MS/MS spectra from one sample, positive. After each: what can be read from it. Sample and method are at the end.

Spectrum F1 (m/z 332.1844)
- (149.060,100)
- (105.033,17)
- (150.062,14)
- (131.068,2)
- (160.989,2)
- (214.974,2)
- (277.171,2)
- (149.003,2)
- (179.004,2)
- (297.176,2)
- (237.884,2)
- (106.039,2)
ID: Ion formula probably C19H26NO4+. A better scan would help confirm this. Confidence 0.71. Retention 0.8 min.
Peak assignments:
149.060 = C9H9O2+ (loss of C10H17NO2)
105.033 = C7H5O+

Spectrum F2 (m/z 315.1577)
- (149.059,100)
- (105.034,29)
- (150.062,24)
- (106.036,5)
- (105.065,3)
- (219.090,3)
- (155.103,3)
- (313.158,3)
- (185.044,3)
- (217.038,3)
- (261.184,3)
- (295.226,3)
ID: Ion formula probably C19H23O4+. A better scan would help confirm this. Confidence 0.67. Retention 1.6 min.
Peak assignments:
149.059 = C9H9O2+ (loss of C10H14O2)
105.034 = C7H5O+
Structure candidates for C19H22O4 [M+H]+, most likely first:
2-(4-butoxyphenoxy)ethyl benzoate, CCCCOc1ccc(OCCOC(=O)c2ccccc2)cc1 0.09
2-[1-(4-ethylphenoxy)ethoxy]ethyl benzoate, CCc1ccc(OC(C)OCCOC(=O)c2ccccc2)cc1 0.03
2-[2-(1-phenylethoxy)ethoxy]ethyl benzoate, CC(OCCOCCOC(=O)c1ccccc1)c1ccccc1 0.03
something else 0.85

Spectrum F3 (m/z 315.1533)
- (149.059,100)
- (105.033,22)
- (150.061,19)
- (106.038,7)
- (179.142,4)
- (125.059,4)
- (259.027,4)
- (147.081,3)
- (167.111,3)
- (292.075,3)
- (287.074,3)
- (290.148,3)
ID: Ion formula probably C17H24NaO4+. Confidence 0.54. Retention 1.7 min.
Peak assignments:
149.059 = C9H9O2+ (loss of C8H15NaO2)
105.033 = C7H5O+
Structure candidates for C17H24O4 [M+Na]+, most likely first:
2-octanoyloxyethyl benzoate, CCCCCCCC(=O)OCCOC(=O)c1ccccc1 0.20
2-(2-ethylhexanoyloxy)ethyl benzoate, CCCCC(CC)C(=O)OCCOC(=O)c1ccccc1 0.05
something else 0.75

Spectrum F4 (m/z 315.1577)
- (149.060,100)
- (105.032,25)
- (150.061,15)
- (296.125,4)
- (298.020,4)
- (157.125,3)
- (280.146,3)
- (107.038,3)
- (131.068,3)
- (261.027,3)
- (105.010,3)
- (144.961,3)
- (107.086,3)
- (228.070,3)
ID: Ion formula probably C19H23O4+. Another ion of the same compound would help confirm this. Confidence 0.76. Retention 2.1 min.
Peak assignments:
149.060 = C9H9O2+ (loss of C10H14O2)
105.032 = C7H5O+

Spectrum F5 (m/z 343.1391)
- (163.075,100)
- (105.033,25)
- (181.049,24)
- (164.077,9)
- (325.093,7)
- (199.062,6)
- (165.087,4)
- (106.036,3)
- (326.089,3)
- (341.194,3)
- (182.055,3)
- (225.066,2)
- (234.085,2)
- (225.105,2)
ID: Ion formula probably C16H23O8+. Confidence 0.65. Retention 2.9 min.
Peak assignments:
181.049 = C9H9O4+ (loss of C7H14O4)
163.075 = C10H11O2+ (loss of C6H12O6)
105.033 = C7H5O+
Structure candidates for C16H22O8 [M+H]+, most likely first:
O=C(OCCCOC1OC(CO)C(O)C(O)C1O)c1ccccc1 (in silico) 0.10
something else 0.90

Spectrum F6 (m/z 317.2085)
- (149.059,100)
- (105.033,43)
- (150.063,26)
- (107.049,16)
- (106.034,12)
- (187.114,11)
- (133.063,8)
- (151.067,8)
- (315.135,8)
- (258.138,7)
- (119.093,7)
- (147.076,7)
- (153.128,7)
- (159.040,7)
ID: Ion formula probably C20H29O3+. A better scan would help confirm this. Confidence 0.70. Retention 3.1 min.
Peak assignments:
153.128 = C10H17O+ (loss of C10H12O2)
149.059 = C9H9O2+ (loss of C11H20O)
133.063 = C9H9O+ (loss of C11H20O2)
107.049 = C7H7O+
105.033 = C7H5O+
Structure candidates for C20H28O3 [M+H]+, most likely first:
CC(C)c1cc(C=O)c(C2(C)CCCC(C)(C)C2C=O)cc1O 0.24
something else 0.76

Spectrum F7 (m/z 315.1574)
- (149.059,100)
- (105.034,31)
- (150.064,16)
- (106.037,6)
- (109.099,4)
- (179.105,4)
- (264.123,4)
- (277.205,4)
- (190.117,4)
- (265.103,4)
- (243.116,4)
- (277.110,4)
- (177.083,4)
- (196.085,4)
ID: Ion formula probably C17H24NaO4+. Confidence 0.54. Retention 4.4 min.
Peak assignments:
149.059 = C9H9O2+ (loss of C8H15NaO2)
105.034 = C7H5O+
Structure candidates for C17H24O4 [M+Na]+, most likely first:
2-octanoyloxyethyl benzoate, CCCCCCCC(=O)OCCOC(=O)c1ccccc1 0.19
2-(2-ethylhexanoyloxy)ethyl benzoate, CCCCC(CC)C(=O)OCCOC(=O)c1ccccc1 0.05
something else 0.76

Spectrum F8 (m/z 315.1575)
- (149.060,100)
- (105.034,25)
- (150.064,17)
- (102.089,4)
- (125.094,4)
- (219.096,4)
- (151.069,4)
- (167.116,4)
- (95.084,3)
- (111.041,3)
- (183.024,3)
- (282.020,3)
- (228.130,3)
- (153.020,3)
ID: Ion formula probably C19H23O4+. A better scan would help confirm this. Confidence 0.58. Retention 4.5 min.
Peak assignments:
149.060 = C9H9O2+ (loss of C10H14O2)
105.034 = C7H5O+
Structure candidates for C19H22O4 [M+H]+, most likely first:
Platyphyllonol, O=C(CCc1ccc(O)cc1)CC(O)CCc1ccc(O)cc1 0.20
something else 0.80

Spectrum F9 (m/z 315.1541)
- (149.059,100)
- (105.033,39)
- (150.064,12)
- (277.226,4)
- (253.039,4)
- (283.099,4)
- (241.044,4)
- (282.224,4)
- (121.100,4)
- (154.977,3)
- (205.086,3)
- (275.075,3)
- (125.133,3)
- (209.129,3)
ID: Ion formula probably C17H24NaO4+. Confidence 0.54. Retention 4.7 min.
Peak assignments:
149.059 = C9H9O2+ (loss of C8H15NaO2)
105.033 = C7H5O+
Structure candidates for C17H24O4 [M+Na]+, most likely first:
2-octanoyloxyethyl benzoate, CCCCCCCC(=O)OCCOC(=O)c1ccccc1 0.19
2-(2-ethylhexanoyloxy)ethyl benzoate, CCCCC(CC)C(=O)OCCOC(=O)c1ccccc1 0.05
something else 0.76

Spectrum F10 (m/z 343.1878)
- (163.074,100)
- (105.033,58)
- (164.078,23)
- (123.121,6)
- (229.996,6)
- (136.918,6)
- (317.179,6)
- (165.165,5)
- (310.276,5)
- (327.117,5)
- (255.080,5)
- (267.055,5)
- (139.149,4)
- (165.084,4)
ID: Ion formula probably C21H27O4+. A better scan would help confirm this. Confidence 0.66. Retention 5.6 min.
Peak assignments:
163.074 = C10H11O2+ (loss of C11H16O2)
139.149 = C10H19+
105.033 = C7H5O+

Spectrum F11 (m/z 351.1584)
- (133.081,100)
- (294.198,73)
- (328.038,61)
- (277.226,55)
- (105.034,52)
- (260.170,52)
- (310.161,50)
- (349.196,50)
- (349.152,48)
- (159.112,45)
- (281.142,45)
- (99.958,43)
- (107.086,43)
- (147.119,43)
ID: Ion formula probably C20H24NaO4+. Another ion of the same compound would help confirm this. Retention 5.7 min.

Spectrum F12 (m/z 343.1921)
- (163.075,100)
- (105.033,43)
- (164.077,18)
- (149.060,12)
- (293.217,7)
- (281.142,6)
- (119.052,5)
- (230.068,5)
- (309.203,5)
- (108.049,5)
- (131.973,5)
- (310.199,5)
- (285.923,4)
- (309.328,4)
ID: Ion formula probably C21H27O4+. A better scan would help confirm this. Confidence 0.69. Retention 5.7 min.
Peak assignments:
163.075 = C10H11O2+ (loss of C11H16O2)
149.060 = C9H9O2+ (loss of C12H18O2)
105.033 = C7H5O+

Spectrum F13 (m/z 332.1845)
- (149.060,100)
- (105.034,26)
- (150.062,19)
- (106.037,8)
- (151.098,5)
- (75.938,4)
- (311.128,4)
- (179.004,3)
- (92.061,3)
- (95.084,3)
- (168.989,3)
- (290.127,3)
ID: Ion formula probably C19H26NO4+. A better scan would help confirm this. Confidence 0.71. Retention 6.2 min.
Peak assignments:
149.060 = C9H9O2+ (loss of C10H17NO2)
105.034 = C7H5O+

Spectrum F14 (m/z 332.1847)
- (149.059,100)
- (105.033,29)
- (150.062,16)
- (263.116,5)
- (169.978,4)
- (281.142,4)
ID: Ion formula probably C19H26NO4+. A better scan would help confirm this. Confidence 0.71. Retention 7.8 min.
Peak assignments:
149.059 = C9H9O2+ (loss of C10H17NO2)
105.033 = C7H5O+

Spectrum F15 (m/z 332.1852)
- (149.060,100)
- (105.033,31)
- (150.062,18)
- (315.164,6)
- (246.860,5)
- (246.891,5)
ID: Ion formula probably C19H26NO4+. A better scan would help confirm this. Confidence 0.73. Retention 7.9 min.
Peak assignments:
149.060 = C9H9O2+ (loss of C10H17NO2)
105.033 = C7H5O+

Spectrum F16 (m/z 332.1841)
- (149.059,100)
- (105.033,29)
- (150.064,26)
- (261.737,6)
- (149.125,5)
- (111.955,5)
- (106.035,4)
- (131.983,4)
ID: Ion formula probably C19H26NO4+. A better scan would help confirm this. Confidence 0.71. Retention 8.1 min.
Peak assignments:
149.059 = C9H9O2+ (loss of C10H17NO2)
105.033 = C7H5O+

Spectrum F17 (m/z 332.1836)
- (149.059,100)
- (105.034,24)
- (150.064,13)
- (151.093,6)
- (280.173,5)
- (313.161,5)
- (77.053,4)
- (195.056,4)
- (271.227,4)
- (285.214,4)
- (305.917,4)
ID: Ion formula probably C19H26NO4+. A better scan would help confirm this. Confidence 0.66. Retention 8.3 min.
Peak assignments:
149.059 = C9H9O2+ (loss of C10H17NO2)
105.034 = C7H5O+

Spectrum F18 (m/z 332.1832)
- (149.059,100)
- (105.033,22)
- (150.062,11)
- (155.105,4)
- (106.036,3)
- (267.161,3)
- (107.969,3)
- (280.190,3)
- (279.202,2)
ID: Ion formula probably C19H26NO4+. A better scan would help confirm this. Confidence 0.68. Retention 9.3 min.
Peak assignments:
149.059 = C9H9O2+ (loss of C10H17NO2)
105.033 = C7H5O+

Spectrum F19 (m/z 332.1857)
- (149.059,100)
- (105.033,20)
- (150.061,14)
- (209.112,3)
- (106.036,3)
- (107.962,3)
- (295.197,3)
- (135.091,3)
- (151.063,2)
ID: Ion formula probably C19H26NO4+. Class: Benzene and substituted derivatives. A better scan would help confirm this. Confidence 0.74. Retention 9.4 min.
Peak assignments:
149.059 = C9H9O2+ (loss of C10H17NO2)
105.033 = C7H5O+

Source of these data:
Species: Homo sapiens
Instrument: maXis
Material: skin swab
Dataset: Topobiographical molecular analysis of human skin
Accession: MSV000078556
